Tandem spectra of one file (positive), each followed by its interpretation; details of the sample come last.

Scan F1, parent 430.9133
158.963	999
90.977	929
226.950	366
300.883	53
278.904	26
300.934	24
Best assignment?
Likely inorganic or metal-containing ion. Confidence 0.80. Eluted at 14 s.

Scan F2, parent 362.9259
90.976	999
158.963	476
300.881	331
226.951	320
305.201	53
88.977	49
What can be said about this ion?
Likely inorganic or metal-containing ion. Confidence 0.80. Eluted at 15 s.

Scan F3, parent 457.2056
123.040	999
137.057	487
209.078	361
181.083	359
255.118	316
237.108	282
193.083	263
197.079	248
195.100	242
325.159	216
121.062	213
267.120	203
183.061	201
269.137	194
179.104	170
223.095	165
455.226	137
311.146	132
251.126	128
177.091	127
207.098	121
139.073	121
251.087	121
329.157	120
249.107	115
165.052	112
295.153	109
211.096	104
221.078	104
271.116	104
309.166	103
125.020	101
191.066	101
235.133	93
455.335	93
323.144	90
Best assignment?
Ion formula probably C20H34NaO10+. The call may need more than this one scan. Confidence 0.57. Eluted at 650 s.
Peak assignments: 125.020 C4H6NaO3+; 139.073 C6H12NaO2+; 165.052 C7H10NaO3+; 177.091 C11H13O2+; 179.104 C9H16NaO2+; 183.061 C7H12NaO4+; 191.066 C9H12NaO3+; 207.098 C10H16NaO3+; 311.146 C14H24NaO6+; 323.144 C15H24NaO6+; 325.159 C15H26NaO6+

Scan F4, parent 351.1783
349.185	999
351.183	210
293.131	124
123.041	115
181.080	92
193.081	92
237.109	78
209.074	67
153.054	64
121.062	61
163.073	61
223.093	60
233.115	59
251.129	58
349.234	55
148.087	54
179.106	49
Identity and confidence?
Ion formula probably C17H28NaO6+. The call may need more than this one scan. Some main peaks are unassigned, so the spectrum may be mixed. Eluted at 531 s.

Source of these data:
Mass spectrometer: maXis
Study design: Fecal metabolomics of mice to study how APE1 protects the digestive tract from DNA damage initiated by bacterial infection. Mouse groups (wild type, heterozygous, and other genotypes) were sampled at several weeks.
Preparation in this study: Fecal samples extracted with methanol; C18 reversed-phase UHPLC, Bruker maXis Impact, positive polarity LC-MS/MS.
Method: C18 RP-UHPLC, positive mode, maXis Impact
Run type: standard
Material: standard mix
Data set: SEED Mouse Fecal
Repository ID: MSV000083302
